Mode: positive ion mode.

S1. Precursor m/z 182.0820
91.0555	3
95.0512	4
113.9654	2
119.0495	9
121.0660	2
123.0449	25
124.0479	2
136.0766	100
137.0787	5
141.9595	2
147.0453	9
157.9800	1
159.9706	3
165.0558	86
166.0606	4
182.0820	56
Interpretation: [M+H]+ of C9H11NO3, probably Tyrosine, NC(Cc1ccc(O)cc1)C(=O)O. Class: Carboxylic acids and derivatives. RT = 35 s.
Possible structures for C9H11NO3 [M+H]+ (probability): Tyrosine, NC(Cc1ccc(O)cc1)C(=O)O (90%); not listed (10%)
Assigned peaks: 119.0495 = C8H7O+ loss of CH5NO2; 123.0449 = C7H7O2+ loss of C2H5NO; 136.0766 = C8H10NO+ tyrosine immonium; 147.0453 = C9H7O2+ loss of H2O + NH3; 165.0558 = C9H9O3+ loss of NH3; 182.0820 = C9H12NO3+ (precursor)

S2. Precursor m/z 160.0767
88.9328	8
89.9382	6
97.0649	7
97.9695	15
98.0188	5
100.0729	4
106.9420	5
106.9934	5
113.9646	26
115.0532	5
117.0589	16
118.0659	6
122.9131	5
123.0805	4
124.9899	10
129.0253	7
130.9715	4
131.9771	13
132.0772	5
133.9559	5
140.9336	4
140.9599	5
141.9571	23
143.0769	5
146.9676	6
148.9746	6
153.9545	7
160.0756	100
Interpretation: Mass differences fit C2H2O to 118.0659. By mass alone: 118.0659 C8H8N+. RT = 41 s

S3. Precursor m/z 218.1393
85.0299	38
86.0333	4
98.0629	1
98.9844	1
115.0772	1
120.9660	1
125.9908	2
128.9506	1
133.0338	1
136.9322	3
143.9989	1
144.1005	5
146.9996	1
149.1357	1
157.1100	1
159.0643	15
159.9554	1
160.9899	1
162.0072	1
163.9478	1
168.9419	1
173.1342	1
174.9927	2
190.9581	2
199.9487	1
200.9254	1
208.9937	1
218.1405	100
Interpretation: Tentative composition C10H20NO4+. RT = 48 s.
Assigned peaks: 85.0299 = C4H5O2+; 218.1405 = C10H20NO4+ (precursor)

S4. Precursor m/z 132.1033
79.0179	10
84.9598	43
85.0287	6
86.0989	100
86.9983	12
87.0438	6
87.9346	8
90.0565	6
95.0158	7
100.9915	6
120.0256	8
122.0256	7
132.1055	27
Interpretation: Mass differences fit CH2O2 to 86.0989. RT = 49 s

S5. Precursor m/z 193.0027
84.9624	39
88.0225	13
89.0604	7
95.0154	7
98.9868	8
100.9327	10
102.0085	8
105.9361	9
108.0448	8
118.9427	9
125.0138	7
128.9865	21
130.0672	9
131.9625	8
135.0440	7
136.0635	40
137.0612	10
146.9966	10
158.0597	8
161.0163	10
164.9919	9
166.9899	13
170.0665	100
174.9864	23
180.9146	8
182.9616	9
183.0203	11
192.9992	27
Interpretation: Mass differences fit CH2O2 + H2O to 128.9865. RT = 50 s

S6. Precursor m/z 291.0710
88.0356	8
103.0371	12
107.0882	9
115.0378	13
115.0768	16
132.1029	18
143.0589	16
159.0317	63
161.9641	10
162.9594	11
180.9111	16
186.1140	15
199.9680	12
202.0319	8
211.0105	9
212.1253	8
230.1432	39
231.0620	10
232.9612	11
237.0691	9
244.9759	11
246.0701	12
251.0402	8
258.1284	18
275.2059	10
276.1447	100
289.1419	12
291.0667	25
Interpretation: Tentative composition C10H12N4NaO5+. A better scan would help confirm this. Much of the strong signal is not assigned to this ion. RT = 50 s

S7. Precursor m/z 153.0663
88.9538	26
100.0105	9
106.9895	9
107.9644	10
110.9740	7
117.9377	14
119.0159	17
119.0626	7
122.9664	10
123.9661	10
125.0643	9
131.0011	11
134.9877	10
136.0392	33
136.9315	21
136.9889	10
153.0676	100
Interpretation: Composition C7H9N2O2+; not identified further. A better scan would help confirm this. RT = 52 s

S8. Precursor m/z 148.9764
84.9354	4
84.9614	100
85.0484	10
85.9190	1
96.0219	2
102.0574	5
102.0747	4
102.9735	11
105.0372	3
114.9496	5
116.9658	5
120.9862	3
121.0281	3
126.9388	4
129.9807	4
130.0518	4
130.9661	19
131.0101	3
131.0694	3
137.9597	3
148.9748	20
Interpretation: Likely iron adduct ion: FeC2H7NO3+. RT = 56 s

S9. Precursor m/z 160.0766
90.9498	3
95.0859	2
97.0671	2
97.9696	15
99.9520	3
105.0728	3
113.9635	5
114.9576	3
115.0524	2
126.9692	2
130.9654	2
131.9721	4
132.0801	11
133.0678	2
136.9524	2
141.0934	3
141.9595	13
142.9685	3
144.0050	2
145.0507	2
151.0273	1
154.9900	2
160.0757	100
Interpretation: By mass alone: 95.0859 C7H11+. RT = 64 s

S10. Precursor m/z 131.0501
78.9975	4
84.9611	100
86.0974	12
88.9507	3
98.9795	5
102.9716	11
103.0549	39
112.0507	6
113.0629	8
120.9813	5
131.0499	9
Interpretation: Mass differences fit CO to 103.0549. By mass alone: 103.0549 C8H7+. RT = 67 s

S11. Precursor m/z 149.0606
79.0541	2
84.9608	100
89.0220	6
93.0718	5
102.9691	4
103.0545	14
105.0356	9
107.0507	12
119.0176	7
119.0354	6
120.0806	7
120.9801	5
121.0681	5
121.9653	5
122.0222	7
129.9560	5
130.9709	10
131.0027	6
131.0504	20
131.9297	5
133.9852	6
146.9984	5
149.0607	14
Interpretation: Mass differences fit H2O to 131.0504, C2H2O to 107.0507. By mass alone: 103.0545 C8H7+. RT = 68 s

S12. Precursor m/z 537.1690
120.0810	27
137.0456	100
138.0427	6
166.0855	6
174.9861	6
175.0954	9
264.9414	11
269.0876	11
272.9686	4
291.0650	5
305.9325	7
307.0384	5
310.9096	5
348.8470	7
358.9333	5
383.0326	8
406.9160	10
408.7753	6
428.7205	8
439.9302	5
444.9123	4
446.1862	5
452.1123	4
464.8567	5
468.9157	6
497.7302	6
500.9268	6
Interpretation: Composition C20H25N8O10+; not identified further. A better scan would help confirm this. RT = 68 s.
Possible structures for C10H12N4O5 [2M+H]+ (probability): Inosine, O=c1nc[nH]c2c1ncn2C1OC(CO)C(O)C1O (30%); Allopurinol riboside, OCC1OC(n2ncc3c(O)ncnc32)C(O)C1O (4%); not listed (66%)
Assigned peaks: 120.0810 = C8H10N+; 137.0456 = C4H9O5+; 269.0876 = C9H17O9+

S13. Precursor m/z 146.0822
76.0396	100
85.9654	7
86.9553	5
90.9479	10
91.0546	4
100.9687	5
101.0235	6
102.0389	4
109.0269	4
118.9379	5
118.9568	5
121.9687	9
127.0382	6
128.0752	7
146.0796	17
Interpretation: By mass alone: 101.0235 C4H5O3+, 76.0396 C2H6NO2+. RT = 71 s

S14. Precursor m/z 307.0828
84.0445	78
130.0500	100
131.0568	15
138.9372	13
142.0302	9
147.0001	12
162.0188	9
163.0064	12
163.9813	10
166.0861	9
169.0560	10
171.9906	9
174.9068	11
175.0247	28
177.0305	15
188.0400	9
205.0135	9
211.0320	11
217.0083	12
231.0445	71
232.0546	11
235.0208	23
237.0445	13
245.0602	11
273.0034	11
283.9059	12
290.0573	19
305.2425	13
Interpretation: Mass differences fit NH3 to 290.0573. By mass alone: 84.0445 C4H6NO+. RT = 77 s

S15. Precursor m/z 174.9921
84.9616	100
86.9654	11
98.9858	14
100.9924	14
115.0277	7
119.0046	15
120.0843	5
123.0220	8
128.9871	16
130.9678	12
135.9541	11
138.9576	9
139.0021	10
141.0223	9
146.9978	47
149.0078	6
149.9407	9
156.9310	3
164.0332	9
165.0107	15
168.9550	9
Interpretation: Mass differences fit CO to 146.9978, CH2O2 to 128.9871, C2H2O3 to 100.9924. RT = 79 s

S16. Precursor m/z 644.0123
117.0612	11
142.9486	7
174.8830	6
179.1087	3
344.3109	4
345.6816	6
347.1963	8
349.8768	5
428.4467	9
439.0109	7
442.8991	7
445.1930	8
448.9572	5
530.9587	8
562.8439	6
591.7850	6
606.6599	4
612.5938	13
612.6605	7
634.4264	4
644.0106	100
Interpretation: Reads as inorganic or metal-containing ion. RT = 80 s

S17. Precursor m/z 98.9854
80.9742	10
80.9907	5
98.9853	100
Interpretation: Reads as inorganic or metal-containing ion. A better scan would help confirm this. RT = 81 s

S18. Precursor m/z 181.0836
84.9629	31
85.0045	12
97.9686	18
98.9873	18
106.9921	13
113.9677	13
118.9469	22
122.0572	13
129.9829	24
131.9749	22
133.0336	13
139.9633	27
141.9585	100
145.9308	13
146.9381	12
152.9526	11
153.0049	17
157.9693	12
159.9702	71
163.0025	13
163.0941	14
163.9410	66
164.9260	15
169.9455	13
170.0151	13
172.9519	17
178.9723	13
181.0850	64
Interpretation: Reads as inorganic or metal-containing ion. A better scan would help confirm this. RT = 85 s

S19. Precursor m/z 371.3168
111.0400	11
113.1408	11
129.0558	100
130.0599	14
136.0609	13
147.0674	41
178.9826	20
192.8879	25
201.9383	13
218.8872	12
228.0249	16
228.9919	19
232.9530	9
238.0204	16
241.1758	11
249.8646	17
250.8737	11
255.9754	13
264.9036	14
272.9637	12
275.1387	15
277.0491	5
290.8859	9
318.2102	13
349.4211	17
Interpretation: Tentative composition C22H43O4+. A better scan would help confirm this. Much of the strong signal is not assigned to this ion. RT = 85 s

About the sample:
Organism or sample type: Mus musculus
MS platform: maXis 4G
Study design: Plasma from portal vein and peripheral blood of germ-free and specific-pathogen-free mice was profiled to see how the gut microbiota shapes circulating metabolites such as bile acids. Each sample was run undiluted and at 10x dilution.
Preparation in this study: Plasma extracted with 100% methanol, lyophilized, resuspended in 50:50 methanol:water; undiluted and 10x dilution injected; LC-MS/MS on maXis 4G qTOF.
Sample metadata: material: portal vein blood plasma; setting: specific-pathogen-free; dose: undiluted; extract: methanol
Study: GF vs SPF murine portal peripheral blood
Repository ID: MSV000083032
